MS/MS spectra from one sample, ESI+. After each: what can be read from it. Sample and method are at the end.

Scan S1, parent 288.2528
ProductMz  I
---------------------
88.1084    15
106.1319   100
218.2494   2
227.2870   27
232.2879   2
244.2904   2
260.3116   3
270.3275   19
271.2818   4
Best ion formula, uncertain: C16H34NO3+. Some main peaks are unassigned, so the spectrum may be mixed. It comes off at 12.7 min.

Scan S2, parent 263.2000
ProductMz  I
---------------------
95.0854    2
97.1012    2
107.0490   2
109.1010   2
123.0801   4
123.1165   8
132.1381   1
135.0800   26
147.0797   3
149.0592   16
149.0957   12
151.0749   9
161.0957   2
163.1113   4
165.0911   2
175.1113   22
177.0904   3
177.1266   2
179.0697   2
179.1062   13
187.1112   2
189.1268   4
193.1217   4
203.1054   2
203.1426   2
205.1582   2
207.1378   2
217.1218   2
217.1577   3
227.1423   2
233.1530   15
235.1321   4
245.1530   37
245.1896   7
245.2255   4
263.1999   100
Best ion formula, uncertain: C17H27O2+. It comes off at 12.1 min.
Assigned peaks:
- m/z 95.0854 C7H11+
- m/z 97.1012 C7H13+
- m/z 107.0490 C7H7O+
- m/z 109.1010 C8H13+
- m/z 123.0801 C8H11O+
- m/z 123.1165 C9H15+
- m/z 135.0800 C9H11O+
- m/z 147.0797 C10H11O+
- m/z 149.0592 C9H9O2+
- m/z 149.0957 C10H13O+
- m/z 151.0749 C9H11O2+
- m/z 161.0957 C11H13O+
- m/z 163.1113 C11H15O+
- m/z 165.0911 C10H13O2+ loss of C7H14
- m/z 175.1113 C12H15O+ loss of C5H12O
- m/z 177.0904 C11H13O2+ loss of C6H14
- m/z 177.1266 C12H17O+ loss of C5H10O
- m/z 179.1062 C11H15O2+ loss of C6H12
- m/z 189.1268 C13H17O+ loss of C4H10O
- m/z 193.1217 C12H17O2+ loss of C5H10
- m/z 203.1426 C14H19O+ loss of C3H8O
- m/z 205.1582 C14H21O+ loss of C3H6O
- m/z 207.1378 C13H19O2+ loss of C4H8
- m/z 217.1577 C15H21O+ loss of C2H6O
- m/z 233.1530 C15H21O2+ loss of C2H6
- m/z 245.1896 C17H25O+ loss of H2O
- m/z 263.1999 precursor

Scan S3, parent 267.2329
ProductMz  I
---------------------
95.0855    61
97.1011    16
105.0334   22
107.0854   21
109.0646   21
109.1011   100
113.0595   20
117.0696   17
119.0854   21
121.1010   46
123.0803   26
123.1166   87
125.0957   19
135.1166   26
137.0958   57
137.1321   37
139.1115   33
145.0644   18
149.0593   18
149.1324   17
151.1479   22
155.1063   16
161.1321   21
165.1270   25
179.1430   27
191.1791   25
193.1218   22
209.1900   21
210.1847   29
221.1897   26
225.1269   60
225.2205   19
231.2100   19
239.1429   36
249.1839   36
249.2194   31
Best ion formula, uncertain: C17H31O2+. A better scan would help confirm this. It comes off at 12.3 min.
Assigned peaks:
- m/z 95.0855 C7H11+
- m/z 97.1011 C7H13+
- m/z 107.0854 C8H11+
- m/z 109.0646 C7H9O+
- m/z 109.1011 C8H13+
- m/z 113.0595 C6H9O2+
- m/z 117.0696 C9H9+
- m/z 119.0854 C9H11+
- m/z 121.1010 C9H13+
- m/z 123.0803 C8H11O+
- m/z 123.1166 C9H15+
- m/z 125.0957 C8H13O+
- m/z 135.1166 C10H15+
- m/z 137.0958 C9H13O+
- m/z 137.1321 C10H17+
- m/z 139.1115 C9H15O+
- m/z 149.1324 C11H17+
- m/z 151.1479 C11H19+
- m/z 155.1063 C9H15O2+
- m/z 165.1270 C11H17O+
- m/z 179.1430 C12H19O+ loss of C5H12O
- m/z 191.1791 C14H23+ loss of C3H8O2
- m/z 209.1900 C14H25O+ loss of C3H6O
- m/z 221.1897 C15H25O+ loss of C2H6O
- m/z 225.2205 C15H29O+ loss of C2H2O
- m/z 231.2100 C17H27+ loss of 2 H2O
- m/z 249.2194 C17H29O+ loss of H2O

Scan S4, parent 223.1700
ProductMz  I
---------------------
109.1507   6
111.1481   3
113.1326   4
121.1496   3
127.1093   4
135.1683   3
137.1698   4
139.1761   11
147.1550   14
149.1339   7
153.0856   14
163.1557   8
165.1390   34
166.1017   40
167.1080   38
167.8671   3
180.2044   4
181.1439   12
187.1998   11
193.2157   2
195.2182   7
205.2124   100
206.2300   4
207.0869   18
Best ion formula, uncertain: C14H23O2+. A better scan would help confirm this. Some main peaks are unassigned, so the spectrum may be mixed. It comes off at 12.2 min.

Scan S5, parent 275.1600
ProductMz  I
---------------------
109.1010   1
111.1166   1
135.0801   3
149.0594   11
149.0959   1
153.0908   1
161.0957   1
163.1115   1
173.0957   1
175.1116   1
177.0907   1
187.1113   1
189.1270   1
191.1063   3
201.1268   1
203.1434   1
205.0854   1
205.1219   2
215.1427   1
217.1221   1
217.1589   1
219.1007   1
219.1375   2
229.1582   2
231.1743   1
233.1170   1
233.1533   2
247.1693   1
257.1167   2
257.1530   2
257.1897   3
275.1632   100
Fragments with one fitting formula: 111.1166 C8H15+, 109.1010 C8H13+. No confident formula. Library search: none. It comes off at 12.7 min.

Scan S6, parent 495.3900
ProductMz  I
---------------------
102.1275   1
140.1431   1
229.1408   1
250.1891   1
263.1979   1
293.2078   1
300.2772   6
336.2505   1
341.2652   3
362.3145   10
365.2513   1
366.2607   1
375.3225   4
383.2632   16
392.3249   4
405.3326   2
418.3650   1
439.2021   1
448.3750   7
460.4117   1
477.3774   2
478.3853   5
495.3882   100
Fragments with one fitting formula: 140.1431 C9H18N+. Formula candidates: C26H55O8+ (score 0.40, explains 70%); C30H52N2NaO2+ (score 0.12, explains 73%); C27H51N4O4+ (score 0.12, explains 94%). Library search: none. It comes off at 12.3 min.

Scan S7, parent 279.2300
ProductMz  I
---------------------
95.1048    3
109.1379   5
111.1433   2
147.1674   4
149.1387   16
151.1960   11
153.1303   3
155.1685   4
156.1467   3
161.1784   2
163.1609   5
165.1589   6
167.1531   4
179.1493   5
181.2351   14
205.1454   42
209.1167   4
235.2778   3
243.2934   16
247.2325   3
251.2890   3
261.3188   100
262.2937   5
Composition C18H31O2+; not identified further. A better scan would help confirm this. Some main peaks are unassigned, so the spectrum may be mixed. It comes off at 12.0 min.

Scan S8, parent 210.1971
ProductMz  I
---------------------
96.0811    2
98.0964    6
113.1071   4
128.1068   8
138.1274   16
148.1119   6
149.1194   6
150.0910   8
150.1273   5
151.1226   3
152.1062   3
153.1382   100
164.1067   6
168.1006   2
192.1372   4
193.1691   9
C12H24N3+; most likely C12H23N3 as [M+H]+. No structure assigned. It comes off at 12.3 min.
Assigned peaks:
- m/z 98.0964 C6H12N+
- m/z 113.1071 C6H13N2+ loss of C6H11N
- m/z 138.1274 C9H16N+ loss of C3H8N2
- m/z 150.1273 C10H16N+ loss of C2H8N2
- m/z 153.1382 C9H17N2+ loss of C3H7N
- m/z 193.1691 C12H21N2+ loss of NH3

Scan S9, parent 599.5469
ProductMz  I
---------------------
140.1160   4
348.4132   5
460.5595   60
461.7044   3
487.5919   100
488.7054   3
Composition C35H67N8+; not identified further. A better scan would help confirm this. Some main peaks are unassigned, so the spectrum may be mixed. It comes off at 12.7 min.

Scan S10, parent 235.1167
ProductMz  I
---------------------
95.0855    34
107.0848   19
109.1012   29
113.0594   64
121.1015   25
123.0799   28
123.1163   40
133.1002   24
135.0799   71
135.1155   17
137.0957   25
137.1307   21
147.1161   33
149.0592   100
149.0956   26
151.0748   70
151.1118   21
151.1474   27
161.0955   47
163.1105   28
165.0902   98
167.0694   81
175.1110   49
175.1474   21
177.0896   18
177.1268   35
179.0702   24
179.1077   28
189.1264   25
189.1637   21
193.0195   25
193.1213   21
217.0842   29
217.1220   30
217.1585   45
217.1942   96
Fragments with one fitting formula: 121.1015 C9H13+, 109.1012 C8H13+, 95.0855 C7H11+. No confident formula. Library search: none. It comes off at 12.5 min.

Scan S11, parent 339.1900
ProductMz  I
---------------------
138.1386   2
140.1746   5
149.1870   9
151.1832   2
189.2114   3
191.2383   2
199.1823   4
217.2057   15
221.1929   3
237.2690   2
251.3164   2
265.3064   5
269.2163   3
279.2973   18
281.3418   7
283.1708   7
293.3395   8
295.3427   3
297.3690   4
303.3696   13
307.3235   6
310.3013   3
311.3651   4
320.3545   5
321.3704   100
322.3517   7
Best ion formula, uncertain: C20H28NaO3+. This ion alone may not settle the call. Some main peaks are unassigned, so the spectrum may be mixed. It comes off at 12.4 min.

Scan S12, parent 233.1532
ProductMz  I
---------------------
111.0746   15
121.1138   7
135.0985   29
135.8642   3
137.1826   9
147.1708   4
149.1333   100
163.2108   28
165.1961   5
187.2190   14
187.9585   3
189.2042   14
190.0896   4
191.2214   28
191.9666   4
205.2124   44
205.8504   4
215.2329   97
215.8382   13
Composition C15H21O2+; not identified further. A better scan would help confirm this. Some main peaks are unassigned, so the spectrum may be mixed. It comes off at 12.1 min.

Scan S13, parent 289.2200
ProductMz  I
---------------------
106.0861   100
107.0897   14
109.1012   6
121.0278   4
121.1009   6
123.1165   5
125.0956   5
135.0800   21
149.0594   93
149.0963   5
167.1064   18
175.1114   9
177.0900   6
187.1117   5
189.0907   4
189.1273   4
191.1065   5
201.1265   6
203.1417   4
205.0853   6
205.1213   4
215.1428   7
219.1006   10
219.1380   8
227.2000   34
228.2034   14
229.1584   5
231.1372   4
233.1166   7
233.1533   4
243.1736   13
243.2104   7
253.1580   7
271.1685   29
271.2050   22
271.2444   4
Fragments with one fitting formula: 106.0861 C4H12NO2+. No confident formula. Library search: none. It comes off at 12.6 min.

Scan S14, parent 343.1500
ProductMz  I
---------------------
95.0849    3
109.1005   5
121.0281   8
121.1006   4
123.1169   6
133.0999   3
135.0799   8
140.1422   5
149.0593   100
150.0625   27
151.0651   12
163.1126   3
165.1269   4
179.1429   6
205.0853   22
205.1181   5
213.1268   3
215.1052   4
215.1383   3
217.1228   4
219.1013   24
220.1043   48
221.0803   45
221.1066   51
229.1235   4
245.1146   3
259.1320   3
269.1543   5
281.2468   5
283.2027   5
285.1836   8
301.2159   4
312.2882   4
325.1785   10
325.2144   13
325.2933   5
Best ion formula, uncertain: C16H19N6O3+. The call may need more than this one scan. It comes off at 12.4 min.
Chance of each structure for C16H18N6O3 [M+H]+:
- 0.10 CC(=O)Nc1nc(NC2CC2)c2ncn(C3C=CC(C(=O)O)C3)c2n1 (in silico)
- 0.90 none of these
Assigned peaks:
- m/z 109.1005 C8H13+
- m/z 121.0281 C7H5O2+
- m/z 121.1006 C9H13+
- m/z 123.1169 C9H15+
- m/z 135.0799 C9H11O+
- m/z 149.0593 C9H9O2+
- m/z 205.0853 C12H13O3+
- m/z 205.1181 C9H13N6+
- m/z 221.0803 C13H9N4+

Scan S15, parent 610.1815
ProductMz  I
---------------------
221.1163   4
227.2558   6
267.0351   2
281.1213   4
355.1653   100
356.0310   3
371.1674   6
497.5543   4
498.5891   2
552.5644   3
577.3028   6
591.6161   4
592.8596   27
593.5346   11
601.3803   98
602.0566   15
Likely siloxane background ion. A better scan would help confirm this. It comes off at 12.6 min.

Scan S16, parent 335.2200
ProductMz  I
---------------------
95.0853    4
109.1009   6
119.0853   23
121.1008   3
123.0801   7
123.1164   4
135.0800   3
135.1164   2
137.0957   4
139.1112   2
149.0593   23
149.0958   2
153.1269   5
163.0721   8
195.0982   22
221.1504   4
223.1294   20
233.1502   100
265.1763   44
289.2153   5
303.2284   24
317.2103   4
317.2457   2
Best ion formula, uncertain: C18H32NaO4+. The call may need more than this one scan. It comes off at 12.5 min.
Assigned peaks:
- m/z 109.1009 C8H13+
- m/z 119.0853 C9H11+
- m/z 123.0801 C8H11O+
- m/z 123.1164 C9H15+
- m/z 149.0593 C9H9O2+
- m/z 153.1269 C10H17O+
- m/z 163.0721 C8H12NaO2+
- m/z 195.0982 C9H16NaO3+
- m/z 221.1504 C12H22NaO2+
- m/z 223.1294 C11H20NaO3+
- m/z 233.1502 C13H22NaO2+
- m/z 265.1763 C14H26NaO3+ loss of C4H6O

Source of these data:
Species: Homo sapiens
Mass spectrometer: LTQ Orbitrap Velos
Method: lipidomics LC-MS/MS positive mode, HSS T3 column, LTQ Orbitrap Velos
Material: primary human airway epithelial cells
Time: 0 h
Treatment: mock infection
Title: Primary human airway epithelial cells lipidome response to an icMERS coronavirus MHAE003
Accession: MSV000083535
